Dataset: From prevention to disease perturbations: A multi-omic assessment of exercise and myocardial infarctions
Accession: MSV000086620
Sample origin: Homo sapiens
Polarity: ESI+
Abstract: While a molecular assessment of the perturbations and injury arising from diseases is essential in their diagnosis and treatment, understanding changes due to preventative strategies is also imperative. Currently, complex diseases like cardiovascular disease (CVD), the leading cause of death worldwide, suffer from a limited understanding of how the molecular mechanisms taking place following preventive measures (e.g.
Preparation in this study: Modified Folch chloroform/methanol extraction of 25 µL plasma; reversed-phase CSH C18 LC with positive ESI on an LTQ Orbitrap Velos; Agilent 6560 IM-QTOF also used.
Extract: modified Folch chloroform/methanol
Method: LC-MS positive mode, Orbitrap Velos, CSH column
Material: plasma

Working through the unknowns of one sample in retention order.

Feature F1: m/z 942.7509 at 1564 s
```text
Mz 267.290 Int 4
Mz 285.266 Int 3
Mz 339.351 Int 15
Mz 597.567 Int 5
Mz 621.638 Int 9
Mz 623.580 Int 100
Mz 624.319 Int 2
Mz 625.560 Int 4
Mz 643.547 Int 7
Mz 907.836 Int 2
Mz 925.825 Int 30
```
Best ion formula, uncertain: C61H100NO6+. A better scan would help confirm this.

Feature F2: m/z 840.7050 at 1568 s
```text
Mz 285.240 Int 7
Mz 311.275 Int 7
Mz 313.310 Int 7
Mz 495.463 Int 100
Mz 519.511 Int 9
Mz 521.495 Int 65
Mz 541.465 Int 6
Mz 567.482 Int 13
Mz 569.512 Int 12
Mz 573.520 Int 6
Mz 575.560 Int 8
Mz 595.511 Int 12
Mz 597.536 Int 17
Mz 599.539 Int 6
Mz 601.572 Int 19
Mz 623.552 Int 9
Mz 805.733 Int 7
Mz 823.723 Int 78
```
Best ion formula, uncertain: C53H94NO6+. Class: Glycerolipids. Estimated probability 0.80.
Annotated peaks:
  313.310: C20H41O2+
  521.495: C37H63N+•
  569.512: C35H69O5+
  599.539: C40H71O3+
  601.572: C44H73+

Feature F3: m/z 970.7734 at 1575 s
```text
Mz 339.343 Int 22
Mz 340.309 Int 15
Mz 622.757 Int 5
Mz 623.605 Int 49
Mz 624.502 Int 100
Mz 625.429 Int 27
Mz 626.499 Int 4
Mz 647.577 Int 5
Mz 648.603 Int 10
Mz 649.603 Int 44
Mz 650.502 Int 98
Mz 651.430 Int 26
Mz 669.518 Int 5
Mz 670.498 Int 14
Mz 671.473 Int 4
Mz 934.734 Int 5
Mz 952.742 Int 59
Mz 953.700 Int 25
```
Best ion formula, uncertain: C63H102NO6+. The selected precursor is its M+2 isotope peak.

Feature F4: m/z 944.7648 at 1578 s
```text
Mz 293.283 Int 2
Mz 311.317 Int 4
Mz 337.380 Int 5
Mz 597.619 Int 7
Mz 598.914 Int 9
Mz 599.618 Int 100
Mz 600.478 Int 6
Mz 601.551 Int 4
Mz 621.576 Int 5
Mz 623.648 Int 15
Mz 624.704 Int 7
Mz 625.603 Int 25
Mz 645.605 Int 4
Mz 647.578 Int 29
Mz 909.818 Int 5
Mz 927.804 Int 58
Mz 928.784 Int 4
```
The ion is C61H102NO6+. A better scan would help confirm this.

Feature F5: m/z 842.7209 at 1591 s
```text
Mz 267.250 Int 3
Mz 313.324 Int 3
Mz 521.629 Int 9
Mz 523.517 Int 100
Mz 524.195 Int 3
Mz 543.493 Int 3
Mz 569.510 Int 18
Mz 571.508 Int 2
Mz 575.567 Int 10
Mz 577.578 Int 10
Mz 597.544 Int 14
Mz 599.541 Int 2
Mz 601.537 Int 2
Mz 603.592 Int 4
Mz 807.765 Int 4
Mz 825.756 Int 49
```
Best ion formula, uncertain: C53H96NO6+.

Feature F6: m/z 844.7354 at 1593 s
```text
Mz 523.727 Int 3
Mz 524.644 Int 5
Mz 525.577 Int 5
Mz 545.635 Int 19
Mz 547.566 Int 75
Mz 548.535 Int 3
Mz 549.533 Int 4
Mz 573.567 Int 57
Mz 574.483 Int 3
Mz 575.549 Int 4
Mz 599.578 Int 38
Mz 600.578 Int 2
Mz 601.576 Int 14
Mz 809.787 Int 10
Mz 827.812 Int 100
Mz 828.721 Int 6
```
The ion is C53H98NO6+. A better scan would help confirm this.

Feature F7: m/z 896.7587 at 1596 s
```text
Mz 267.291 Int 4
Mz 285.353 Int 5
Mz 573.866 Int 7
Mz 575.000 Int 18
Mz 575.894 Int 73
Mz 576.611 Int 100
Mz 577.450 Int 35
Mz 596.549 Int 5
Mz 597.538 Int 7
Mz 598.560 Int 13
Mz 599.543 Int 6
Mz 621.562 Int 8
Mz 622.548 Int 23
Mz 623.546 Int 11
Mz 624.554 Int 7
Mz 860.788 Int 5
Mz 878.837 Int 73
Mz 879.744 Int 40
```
The ion is C57H100NO6+. The selected precursor is its M+2 isotope peak.

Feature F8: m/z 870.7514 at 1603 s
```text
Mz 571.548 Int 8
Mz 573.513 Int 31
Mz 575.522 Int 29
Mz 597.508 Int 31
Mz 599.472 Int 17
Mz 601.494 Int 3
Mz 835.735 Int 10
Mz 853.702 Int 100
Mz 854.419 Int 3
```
Best ion formula, uncertain: C55H100NO6+.

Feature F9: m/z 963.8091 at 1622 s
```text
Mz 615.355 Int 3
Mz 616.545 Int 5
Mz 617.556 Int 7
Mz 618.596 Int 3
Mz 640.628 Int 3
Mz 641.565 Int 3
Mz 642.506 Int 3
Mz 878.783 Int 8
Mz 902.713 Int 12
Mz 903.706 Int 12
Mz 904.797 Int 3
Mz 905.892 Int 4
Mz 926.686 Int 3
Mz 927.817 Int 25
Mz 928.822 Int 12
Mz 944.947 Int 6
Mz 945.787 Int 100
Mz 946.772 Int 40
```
Best ion formula, uncertain: C61H107N2O6+. This ion alone may not settle the call.

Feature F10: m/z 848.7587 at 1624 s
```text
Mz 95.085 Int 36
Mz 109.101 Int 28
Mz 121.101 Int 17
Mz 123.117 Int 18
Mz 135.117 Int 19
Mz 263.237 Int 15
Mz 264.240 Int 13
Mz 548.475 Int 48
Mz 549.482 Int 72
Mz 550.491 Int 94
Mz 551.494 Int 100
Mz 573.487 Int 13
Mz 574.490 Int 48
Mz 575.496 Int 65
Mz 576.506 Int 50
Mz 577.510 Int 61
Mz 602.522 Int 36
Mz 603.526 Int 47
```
The ion is C53H100NO6+. The selected precursor is its M+2 isotope peak.

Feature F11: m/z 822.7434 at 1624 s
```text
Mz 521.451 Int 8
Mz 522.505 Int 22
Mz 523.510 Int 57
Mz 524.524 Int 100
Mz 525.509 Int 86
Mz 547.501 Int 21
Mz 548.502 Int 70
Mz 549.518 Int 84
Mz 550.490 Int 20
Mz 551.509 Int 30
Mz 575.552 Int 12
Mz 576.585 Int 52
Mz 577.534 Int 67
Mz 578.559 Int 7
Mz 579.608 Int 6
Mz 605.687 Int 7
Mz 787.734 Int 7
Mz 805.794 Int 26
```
The ion is C51H98NO6+. The selected precursor is its M+2 isotope peak.

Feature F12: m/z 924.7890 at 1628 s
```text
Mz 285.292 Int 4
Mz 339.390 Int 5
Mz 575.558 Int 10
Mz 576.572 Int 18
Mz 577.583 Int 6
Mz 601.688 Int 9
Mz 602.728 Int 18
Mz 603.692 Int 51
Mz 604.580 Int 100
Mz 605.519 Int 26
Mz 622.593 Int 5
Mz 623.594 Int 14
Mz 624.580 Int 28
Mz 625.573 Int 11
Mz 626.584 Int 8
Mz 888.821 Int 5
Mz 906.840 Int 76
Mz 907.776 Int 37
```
Best ion formula, uncertain: C59H104NO6+. The selected precursor is its M+2 isotope peak.

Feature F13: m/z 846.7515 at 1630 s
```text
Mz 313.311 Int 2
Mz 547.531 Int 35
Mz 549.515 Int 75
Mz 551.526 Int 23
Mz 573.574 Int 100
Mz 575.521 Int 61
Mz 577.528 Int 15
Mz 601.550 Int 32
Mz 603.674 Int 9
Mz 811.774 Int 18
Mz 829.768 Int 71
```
Best ion formula, uncertain: C53H100NO6+.

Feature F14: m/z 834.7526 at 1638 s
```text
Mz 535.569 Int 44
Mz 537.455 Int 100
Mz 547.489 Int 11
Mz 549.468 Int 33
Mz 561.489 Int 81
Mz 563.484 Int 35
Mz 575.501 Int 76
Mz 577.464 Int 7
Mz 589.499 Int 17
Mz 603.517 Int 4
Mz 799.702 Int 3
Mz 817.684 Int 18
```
The ion is C52H100NO6+.

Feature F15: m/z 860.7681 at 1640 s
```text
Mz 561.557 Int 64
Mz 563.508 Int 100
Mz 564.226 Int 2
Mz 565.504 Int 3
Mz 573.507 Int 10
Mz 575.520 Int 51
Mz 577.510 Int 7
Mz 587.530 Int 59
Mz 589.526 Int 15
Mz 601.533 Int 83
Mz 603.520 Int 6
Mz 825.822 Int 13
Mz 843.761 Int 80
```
Best ion formula, uncertain: C54H102NO6+.

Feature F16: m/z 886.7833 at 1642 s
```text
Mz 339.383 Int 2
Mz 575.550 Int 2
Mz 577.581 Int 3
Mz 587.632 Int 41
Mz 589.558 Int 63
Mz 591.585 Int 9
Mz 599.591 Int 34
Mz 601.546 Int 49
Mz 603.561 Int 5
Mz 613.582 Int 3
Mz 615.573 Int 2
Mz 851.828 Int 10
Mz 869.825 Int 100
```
The ion is C56H104NO6+. A better scan would help confirm this.

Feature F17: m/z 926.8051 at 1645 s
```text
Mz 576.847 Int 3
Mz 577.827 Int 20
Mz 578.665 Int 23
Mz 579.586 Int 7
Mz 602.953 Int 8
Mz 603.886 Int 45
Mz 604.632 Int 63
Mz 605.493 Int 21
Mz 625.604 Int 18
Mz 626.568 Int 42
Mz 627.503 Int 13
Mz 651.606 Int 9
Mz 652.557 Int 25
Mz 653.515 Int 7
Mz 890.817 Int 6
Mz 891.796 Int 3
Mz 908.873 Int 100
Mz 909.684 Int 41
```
Best ion formula, uncertain: C59H106NO6+. The selected precursor is its M+2 isotope peak.

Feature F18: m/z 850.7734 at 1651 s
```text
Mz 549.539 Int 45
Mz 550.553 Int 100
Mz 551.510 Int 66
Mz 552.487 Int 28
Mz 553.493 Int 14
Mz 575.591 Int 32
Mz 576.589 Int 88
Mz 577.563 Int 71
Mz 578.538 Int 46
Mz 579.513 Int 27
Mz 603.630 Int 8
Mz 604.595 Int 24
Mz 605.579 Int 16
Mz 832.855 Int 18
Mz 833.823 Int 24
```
Best ion formula, uncertain: C53H102NO6+. The selected precursor is its M+2 isotope peak.

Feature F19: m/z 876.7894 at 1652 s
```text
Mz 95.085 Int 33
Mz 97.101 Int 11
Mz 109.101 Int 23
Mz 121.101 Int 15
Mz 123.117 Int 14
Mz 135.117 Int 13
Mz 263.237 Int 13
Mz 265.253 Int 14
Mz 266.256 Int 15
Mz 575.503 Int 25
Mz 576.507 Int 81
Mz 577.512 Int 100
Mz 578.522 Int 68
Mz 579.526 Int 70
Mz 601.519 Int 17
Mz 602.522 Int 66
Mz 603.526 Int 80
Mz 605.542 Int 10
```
The ion is C55H104NO6+. The selected precursor is its M+2 isotope peak.

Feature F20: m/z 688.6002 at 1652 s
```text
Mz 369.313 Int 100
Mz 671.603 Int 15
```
Best ion formula, uncertain: C47H78NO2+. A better scan would help confirm this.

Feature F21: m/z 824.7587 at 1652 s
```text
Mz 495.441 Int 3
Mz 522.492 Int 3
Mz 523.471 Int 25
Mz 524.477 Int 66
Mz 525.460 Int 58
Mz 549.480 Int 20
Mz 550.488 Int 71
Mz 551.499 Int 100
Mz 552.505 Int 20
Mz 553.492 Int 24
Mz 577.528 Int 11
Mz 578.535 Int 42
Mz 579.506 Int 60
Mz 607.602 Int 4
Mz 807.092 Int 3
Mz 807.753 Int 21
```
Best ion formula, uncertain: C51H100NO6+. The selected precursor is its M+2 isotope peak.

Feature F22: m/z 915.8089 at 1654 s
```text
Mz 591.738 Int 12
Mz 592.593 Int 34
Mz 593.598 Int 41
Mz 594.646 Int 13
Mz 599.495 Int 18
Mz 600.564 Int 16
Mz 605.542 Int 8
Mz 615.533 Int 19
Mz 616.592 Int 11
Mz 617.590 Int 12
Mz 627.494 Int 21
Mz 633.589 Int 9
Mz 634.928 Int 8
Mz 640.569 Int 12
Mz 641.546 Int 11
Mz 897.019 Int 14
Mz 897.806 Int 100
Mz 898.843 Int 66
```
Best ion formula, uncertain: C57H107N2O6+. This ion alone may not settle the call.

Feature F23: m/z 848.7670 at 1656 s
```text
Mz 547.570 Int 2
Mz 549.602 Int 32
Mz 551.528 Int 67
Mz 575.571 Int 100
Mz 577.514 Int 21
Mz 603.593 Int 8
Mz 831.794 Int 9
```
The ion is C53H102NO6+. A better scan would help confirm this.

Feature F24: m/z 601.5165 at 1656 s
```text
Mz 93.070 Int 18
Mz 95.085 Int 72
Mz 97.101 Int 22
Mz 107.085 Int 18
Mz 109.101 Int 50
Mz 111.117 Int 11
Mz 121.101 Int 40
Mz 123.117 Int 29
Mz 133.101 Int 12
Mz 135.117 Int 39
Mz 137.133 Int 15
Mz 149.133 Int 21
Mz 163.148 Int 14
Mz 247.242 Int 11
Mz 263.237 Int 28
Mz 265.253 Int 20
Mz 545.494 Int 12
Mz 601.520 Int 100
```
C39H69O4+; most likely C39H70O5 as [M+H-H2O]+. No structure assigned. Estimated probability 0.85.
Annotated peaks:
  93.070: C7H9+
  95.085: C7H11+
  97.101: C7H13+
  107.085: C8H11+
  109.101: C8H13+
  111.117: C8H15+
  121.101: C9H13+
  123.117: C9H15+
  133.101: C10H13+
  135.117: C10H15+
  137.133: C10H17+
  149.133: C11H17+
  163.148: C12H19+
  247.242: C18H31+
  263.237: C18H31O+
  265.253: C18H33O+
  545.494: C36H65O3+
  601.520: precursor

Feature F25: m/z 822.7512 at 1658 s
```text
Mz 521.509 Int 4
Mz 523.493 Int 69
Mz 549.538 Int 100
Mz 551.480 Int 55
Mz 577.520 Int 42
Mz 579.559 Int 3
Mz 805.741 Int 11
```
Best ion formula, uncertain: C51H100NO6+. A better scan would help confirm this.
